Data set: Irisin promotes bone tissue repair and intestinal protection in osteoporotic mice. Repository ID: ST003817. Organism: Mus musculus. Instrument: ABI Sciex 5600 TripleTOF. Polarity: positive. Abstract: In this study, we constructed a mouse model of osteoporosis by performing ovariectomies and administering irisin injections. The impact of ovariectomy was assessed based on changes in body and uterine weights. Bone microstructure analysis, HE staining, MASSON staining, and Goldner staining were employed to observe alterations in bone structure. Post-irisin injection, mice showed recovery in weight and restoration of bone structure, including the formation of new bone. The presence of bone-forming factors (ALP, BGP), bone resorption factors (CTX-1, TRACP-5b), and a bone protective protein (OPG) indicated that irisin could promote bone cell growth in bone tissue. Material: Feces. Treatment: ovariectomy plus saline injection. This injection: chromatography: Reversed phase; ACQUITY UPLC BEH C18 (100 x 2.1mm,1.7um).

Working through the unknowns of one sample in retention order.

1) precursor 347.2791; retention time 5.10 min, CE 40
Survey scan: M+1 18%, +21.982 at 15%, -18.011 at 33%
strong (>30%): 67.0550 [C5H7+] 69.0705 [C5H9+] 81.0705 [C6H9+] 95.0860 [C7H11+] 109.1016 [C8H13+] 279.2312
medium (5-30%): 55.0550 [C4H7+] 79.0550 [C6H7+] 83.0861 [C6H11+] 91.0547 [C7H7+] 93.0704 [C7H9+] 97.0654 [C6H9O+] 97.1016 [C7H13+] 105.0703 [C8H9+] 107.0858 [C8H11+] 119.0858 [C9H11+] 121.1013 [C9H13+] 123.1172 [C9H15+] 131.0854 [C10H11+] 133.1012 [C10H13+] 135.1167 [C10H15+] 137.1322 [C10H17+] 147.1167 [C11H15+] 149.1322 [C11H17+] 161.1323 [C12H17+] 243.2102 261.2219 [C18H29O+ (loss of CH10O4)] 297.2434 [C18H33O3+ (loss of CH6O2)]
Annotation: C19H39O5+; most likely C19H38O5 as [M+H]+. No structure assigned. Class: Fatty Acyls. Estimated probability 0.98.
Chance of each structure for C19H38O5 [M+H]+: methyl (9S,12S,13S)-9,12,13-trihydroxyoctadecanoate, CCCCCC(O)C(O)CCC(O)CCCCCCCC(=O)OC: 0.30 | methyl 9,10,13-trihydroxyoctadecanoate, CCCCCC(O)CCC(O)C(O)CCCCCCCC(=O)OC: 0.05 | methyl 9,10,12-trihydroxyoctadecanoate, CCCCCCC(O)CC(O)C(O)CCCCCCCC(=O)OC: 0.03 | CCCCCC(O)C(O)CC(O)CCCCCCCCC(=O)OC (in silico): 0.03 | none of these: 0.59

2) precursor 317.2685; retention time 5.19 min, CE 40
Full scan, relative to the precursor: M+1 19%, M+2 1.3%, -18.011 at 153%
strong (>30%): 55.0550 [C4H7+] 67.0550 [C5H7+] 69.0706 [C5H9+] 79.0551 [C6H7+] 81.0705 [C6H9+] 83.0863 [C6H11+] 93.0703 [C7H9+] 95.0860 [C7H11+] 97.1016 [C7H13+] 107.0861 [C8H11+] 109.1016 [C8H13+] 111.1174 [C8H15+] 119.0858 [C9H11+] 121.1014 [C9H13+] 263.2358 281.2477 [C18H33O2+ (loss of 2 H2O)]
medium (5-30%): 57.0707 [C4H9+] 60.0452 67.9787 67.9829 71.0862 [C5H11+] 91.0549 [C7H7+] 105.0703 [C8H9+] 133.1013 [C10H13+] 135.1170 [C10H15+] 147.1168 [C11H15+] 245.2268 [C18H29+ (loss of H8O4)] 299.2010
Annotation: Likely 9,10-Dihydroxystearic acid, CCCCCCCCC(O)C(O)CCCCCCCC(=O)O or a close isomer (C18H36O4, [M+H]+). Class: Fatty Acyls. Estimated probability 0.82.

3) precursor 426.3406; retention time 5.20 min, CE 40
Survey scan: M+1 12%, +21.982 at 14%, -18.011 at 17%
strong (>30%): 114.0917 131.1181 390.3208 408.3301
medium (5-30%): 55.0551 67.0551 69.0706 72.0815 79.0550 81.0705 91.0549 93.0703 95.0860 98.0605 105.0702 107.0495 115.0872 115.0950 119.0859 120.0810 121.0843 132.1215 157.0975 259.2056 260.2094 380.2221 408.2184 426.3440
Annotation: Mass differences fit H2O to 408.3301, 2 H2O to 390.3208. Tentative formulas, best first: C25H48NO2S+, score 0.68. Top candidate: [M+H]+ of C25H47NO2S. Under C25H48NO2S+: assigned ions: 408.3301 C25H46NOS+, 390.3208 C25H44NS+, 120.0810 C8H10N+, 119.0859 C9H11+, 114.0917 C6H12NO+, 107.0495 C7H7O+, 105.0702 C8H9+, 98.0605 C5H8NO+, 95.0860 C7H11+, 93.0703 C7H9+, 91.0549 C7H7+, 81.0705 C6H9+, 79.0550 C6H7+, 72.0815 C4H10N+, 69.0706 C5H9+, 67.0551 C5H7+, 55.0551 C4H7+. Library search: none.

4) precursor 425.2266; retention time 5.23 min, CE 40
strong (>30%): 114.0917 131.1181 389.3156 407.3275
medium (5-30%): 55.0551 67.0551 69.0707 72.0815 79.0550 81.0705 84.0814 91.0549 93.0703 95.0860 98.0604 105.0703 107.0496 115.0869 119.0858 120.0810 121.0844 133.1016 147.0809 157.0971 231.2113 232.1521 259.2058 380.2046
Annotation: C24H30N3O4+; most likely C24H29N3O4 as [M+H]+. No structure assigned. Class: Carboxylic acids and derivatives. What was isolated is the M+1 isotope of that ion. Estimated probability 0.73. The spectrum may be mixed.

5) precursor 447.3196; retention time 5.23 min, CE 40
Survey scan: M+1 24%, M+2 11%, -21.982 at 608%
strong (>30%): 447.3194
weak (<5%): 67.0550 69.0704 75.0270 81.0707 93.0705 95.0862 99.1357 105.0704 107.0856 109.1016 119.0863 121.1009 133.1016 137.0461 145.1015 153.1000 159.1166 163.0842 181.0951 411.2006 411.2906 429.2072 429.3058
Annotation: By mass alone: 145.1015 C11H13+, 133.1016 C10H13+, 121.1009 C9H13+, 119.0863 C9H11+, 109.1016 C8H13+, 107.0856 C8H11+, 105.0704 C8H9+, 95.0862 C7H11+, 93.0705 C7H9+, 81.0707 C6H9+, 69.0704 C5H9+, 67.0550 C5H7+. No formula scored well. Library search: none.

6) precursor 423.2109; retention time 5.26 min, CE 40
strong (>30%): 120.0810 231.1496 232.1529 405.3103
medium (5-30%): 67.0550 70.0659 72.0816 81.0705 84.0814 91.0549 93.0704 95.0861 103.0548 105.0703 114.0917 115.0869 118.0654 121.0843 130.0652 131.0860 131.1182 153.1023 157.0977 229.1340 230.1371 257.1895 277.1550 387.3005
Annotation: Ion formula probably C24H28N3O4+. What was isolated is the M+1 isotope of that ion. Estimated probability 0.70.

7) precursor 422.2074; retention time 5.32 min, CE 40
strong (>30%): 231.1490 [C14H19N2O+] 404.2972
medium (5-30%): 67.0550 [C5H7+] 72.0815 [C4H10N+] 81.0706 [C6H9+] 84.0815 [C5H10N+] 91.0547 [C7H7+] 114.0918 [C6H12NO+] 115.0946 118.0655 [C8H8N+] 120.0812 [C8H10N+] 131.1178 [C6H15N2O+] 147.0809 [C10H11O+] 153.1024 [C8H13N2O+] 229.1331
weak (<5%): 69.0705 [C5H9+] 95.0858 [C7H11+] 274.1883 345.2613
Annotation: C24H28N3O4+; most likely C24H27N3O4 as [M+H]+. No structure assigned. Estimated probability 0.70. The spectrum may be mixed.

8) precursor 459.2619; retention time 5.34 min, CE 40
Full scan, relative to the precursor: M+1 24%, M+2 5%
strong (>30%): 459.2617 [C24H40KN2O4+ (precursor)]
medium (5-30%): 51.0294
weak (<5%): 55.0551 [C4H7+] 67.0550 [C5H7+] 69.0706 [C5H9+] 79.0549 [C6H7+] 81.0706 [C6H9+] 91.0546 [C7H7+] 93.0704 [C7H9+] 95.0861 [C7H11+] 105.0703 [C8H9+] 107.0861 [C8H11+] 109.1016 [C8H13+] 119.0856 [C9H11+] 121.1016 [C9H13+] 131.0857 [C10H11+] 133.1012 [C10H13+] 135.1168 [C10H15+] 145.1017 [C11H13+] 147.1167 [C11H15+] 149.0962 [C10H13O+] 149.1324 [C11H17+] 159.1170 [C12H15+] 161.1324 [C12H17+] 163.1484 [C12H19+] 173.1329 [C13H17+] 189.1272 [C13H17O+] 441.3366
Annotation: C24H40KN2O4+; most likely C24H40N2O4 as [M+K]+. No structure assigned. Another ion of the same compound would help confirm this. Estimated probability 0.70.

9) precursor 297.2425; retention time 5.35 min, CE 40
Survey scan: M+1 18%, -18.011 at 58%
strong (>30%): 67.0551 [C5H7+] 69.0706 [C5H9+] 81.0705 [C6H9+] 93.0703 [C7H9+] 95.0860 [C7H11+] 109.1015 [C8H13+] 261.2221 [C18H29O+ (loss of 2 H2O)] 279.2314
medium (5-30%): 55.0550 [C4H7+] 71.0498 [C4H7O+] 79.0550 [C6H7+] 83.0862 [C6H11+] 85.0655 [C5H9O+] 91.0549 [C7H7+] 97.0653 [C6H9O+] 97.1016 [C7H13+] 105.0703 [C8H9+] 107.0862 [C8H11+] 119.0858 [C9H11+] 121.1014 [C9H13+] 123.1172 [C9H15+] 133.1016 [C10H13+] 135.1171 [C10H15+] 137.1330 [C10H17+] 147.1166 [C11H15+] 161.1327 [C12H17+] 243.2111 [C18H27+ (loss of 3 H2O)] 297.2426 [C18H33O3+ (precursor)]
Annotation: Ion formula C18H33O3+; adduct and structure open. Estimated probability 1.00.

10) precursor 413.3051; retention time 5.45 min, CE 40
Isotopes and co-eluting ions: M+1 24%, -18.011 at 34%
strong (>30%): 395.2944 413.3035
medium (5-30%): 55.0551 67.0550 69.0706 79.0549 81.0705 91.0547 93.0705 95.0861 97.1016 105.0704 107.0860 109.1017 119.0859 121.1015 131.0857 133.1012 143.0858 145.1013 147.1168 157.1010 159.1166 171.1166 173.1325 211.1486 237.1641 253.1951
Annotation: Mass differences fit H2O to 395.2944. By mass alone: 173.1325 C13H17+, 147.1168 C11H15+, 145.1013 C11H13+, 143.0858 C11H11+, 133.1012 C10H13+, 131.0857 C10H11+, 121.1015 C9H13+, 119.0859 C9H11+, 109.1017 C8H13+, 107.0860 C8H11+, 105.0704 C8H9+, 97.1016 C7H13+, 95.0861 C7H11+, 93.0705 C7H9+, 91.0547 C7H7+, 81.0705 C6H9+, 79.0549 C6H7+, 69.0706 C5H9+, 67.0550 C5H7+, 55.0551 C4H7+. Commonly read as 91.0547 (benzyl or tropylium), though other structures fit. No formula scored well. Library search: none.

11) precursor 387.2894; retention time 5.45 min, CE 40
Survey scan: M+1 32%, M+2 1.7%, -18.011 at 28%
strong (>30%): 81.0705 [C6H9+] 93.0704 [C7H9+] 95.0861 [C7H11+] 105.0703 [C8H9+] 107.0859 [C8H11+] 119.0859 [C9H11+] 133.1013 [C10H13+] 145.1015 [C11H13+] 147.1167 [C11H15+] 159.1165 [C12H15+] 161.1321 [C12H17+] 369.2790 [C25H37O2+ (loss of H2O)] 387.2912 [C25H39O3+ (precursor)]
medium (5-30%): 55.0551 [C4H7+] 67.0550 [C5H7+] 79.0550 [C6H7+] 91.0549 [C7H7+] 109.1017 [C8H13+] 115.0758 [C6H11O2+] 121.1015 [C9H13+] 131.0856 [C10H11+] 135.1168 [C10H15+] 149.1324 [C11H17+] 173.1325 [C13H17+] 199.1483 [C15H19+] 213.1636 [C16H21+] 337.2523 [C24H33O+ (loss of CH6O2)] 369.2422
Annotation: Likely COC(=O)CCC(C)C1CCC2C3C(O)C(O)C4CC(O)CCC4(C)C3CCC12C or a close isomer (C25H42O5, [M+H-2H2O]+). Class: Steroids and steroid derivatives. Estimated probability 0.82.
Chance of each structure: COC(=O)CCC(C)C1CCC2C3C(O)C(O)C4CC(O)CCC4(C)C3CCC12C as [M+H-2H2O]+: 0.22 | COC(=O)CCC(C)C1CCC2C3C(O)CC4(O)CC(O)CCC4(C)C3CCC12C as [M+H-2H2O]+: 0.08 | COC(=O)CCC(C)C1CCC2C3CC(=O)C4CC(O)CCC4(C)C3CCC12C as [M+H-H2O]+: 0.04 | none of these: 0.66

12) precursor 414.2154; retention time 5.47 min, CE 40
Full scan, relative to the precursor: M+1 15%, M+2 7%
strong (>30%): 414.2159 [C21H33KN3O3+ (precursor)]
medium (5-30%): 119.0858 [C9H11+]
weak (<5%): 55.0551 [C4H7+] 67.0551 [C5H7+] 69.0705 [C5H9+] 79.0550 [C6H7+] 81.0705 [C6H9+] 91.0543 [C7H7+] 93.0704 [C7H9+] 95.0860 [C7H11+] 97.1016 [C7H13+] 105.0703 [C8H9+] 107.0859 [C8H11+] 109.1016 [C8H13+] 121.1015 [C9H13+] 131.0861 [C10H11+] 133.1016 [C10H13+] 135.1165 [C10H15+] 143.0858 [C11H11+] 145.1016 [C11H13+] 147.1166 [C11H15+] 157.1013 [C12H13+] 159.1165 160.1209 161.1325 [C12H17+] 173.1319 396.2989 397.3109
Annotation: [M+K]+ of C21H33N3O3, probably CC(C)(C)C(=O)Nc1cc(NC(=O)C(C)(C)C)cc(NC(=O)C(C)(C)C)c1. Class: Benzene and substituted derivatives. Another ion of the same compound would help confirm this. Estimated probability 0.70.

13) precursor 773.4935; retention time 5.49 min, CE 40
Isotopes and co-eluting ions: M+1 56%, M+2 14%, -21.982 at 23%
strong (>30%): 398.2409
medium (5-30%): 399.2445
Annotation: [2M+Na]+ of C21H33N3O3, probably CC(C)(C)C(=O)Nc1cc(NC(=O)C(C)(C)C)cc(NC(=O)C(C)(C)C)c1. Class: Benzene and substituted derivatives. Another ion of the same compound would help confirm this. Estimated probability 0.70.

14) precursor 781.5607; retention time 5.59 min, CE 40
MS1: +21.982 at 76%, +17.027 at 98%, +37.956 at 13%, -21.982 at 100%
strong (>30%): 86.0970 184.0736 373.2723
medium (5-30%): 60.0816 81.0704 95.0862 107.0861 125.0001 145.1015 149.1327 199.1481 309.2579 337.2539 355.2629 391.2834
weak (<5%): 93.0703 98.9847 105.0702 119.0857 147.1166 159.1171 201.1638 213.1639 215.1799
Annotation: By mass alone: 149.1327 C11H17+, 145.1015 C11H13+, 107.0861 C8H11+, 95.0862 C7H11+, 86.0970 C5H12N+, 81.0704 C6H9+, 60.0816 C3H10N+. No formula scored well. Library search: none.

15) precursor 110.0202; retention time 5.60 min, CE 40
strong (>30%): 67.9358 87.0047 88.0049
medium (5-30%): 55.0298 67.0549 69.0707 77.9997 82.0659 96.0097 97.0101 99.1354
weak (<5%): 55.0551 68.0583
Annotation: No formula scored well. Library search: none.

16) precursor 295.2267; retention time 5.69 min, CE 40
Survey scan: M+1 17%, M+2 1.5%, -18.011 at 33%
strong (>30%): 55.0551 [C4H7+] 67.0550 [C5H7+] 69.0707 [C5H9+] 79.0550 [C6H7+] 81.0705 [C6H9+] 93.0703 [C7H9+] 95.0860 [C7H11+] 109.1015 [C8H13+] 250.1799 277.2158 295.2286 [C18H31O3+ (precursor)]
medium (5-30%): 71.0863 [C5H11+] 83.0863 [C6H11+] 91.0549 [C7H7+] 95.0495 [C6H7O+] 97.1016 [C7H13+] 99.0809 [C6H11O+] 105.0703 [C8H9+] 107.0859 [C8H11+] 119.0858 [C9H11+] 121.1012 [C9H13+] 125.0963 [C8H13O+] 133.0652 [C9H9O+] 133.1017 [C10H13+] 135.1171 [C10H15+] 147.1170 [C11H15+] 151.1118 [C10H15O+] 182.1179
Annotation: Ion formula C18H31O3+; adduct and structure open. Estimated probability 1.00.

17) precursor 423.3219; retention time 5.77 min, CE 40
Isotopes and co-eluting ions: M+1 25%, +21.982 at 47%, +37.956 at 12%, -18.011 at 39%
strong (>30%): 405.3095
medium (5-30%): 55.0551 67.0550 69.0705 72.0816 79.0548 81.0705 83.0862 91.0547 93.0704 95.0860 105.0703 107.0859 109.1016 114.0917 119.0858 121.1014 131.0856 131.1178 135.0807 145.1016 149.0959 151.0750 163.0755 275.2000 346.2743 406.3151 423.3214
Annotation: Ion formula C24H43N2O4+; adduct and structure open.

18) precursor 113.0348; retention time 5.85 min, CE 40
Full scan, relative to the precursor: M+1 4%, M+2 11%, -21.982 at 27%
strong (>30%): 70.0295 [C3H4NO+ (loss of HNCO)] 96.0084 [C4H2NO2+ (loss of NH3)] 113.0348 [C4H5N2O2+ (precursor)]
medium (5-30%): 58.0661 70.0659 72.9380 90.9483 95.0247 [C4H3N2O+ (loss of H2O)] 96.0449
weak (<5%): 55.0551 67.0551 68.0502 69.0707 79.0550
Annotation: Tentatively Uracil, O=c1cc[nH]c(=O)[nH]1 (C4H4N2O2, [M+H]+). Estimated probability 0.60.
Chance of each structure for C4H4N2O2 [M+H]+: Uracil, O=c1cc[nH]c(=O)[nH]1: 0.60 | none of these: 0.40

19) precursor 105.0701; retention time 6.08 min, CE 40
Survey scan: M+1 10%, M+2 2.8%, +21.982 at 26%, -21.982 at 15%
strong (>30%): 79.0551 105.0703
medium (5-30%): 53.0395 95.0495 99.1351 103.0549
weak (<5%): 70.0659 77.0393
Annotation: Ion formula C8H9+; adduct and structure open.
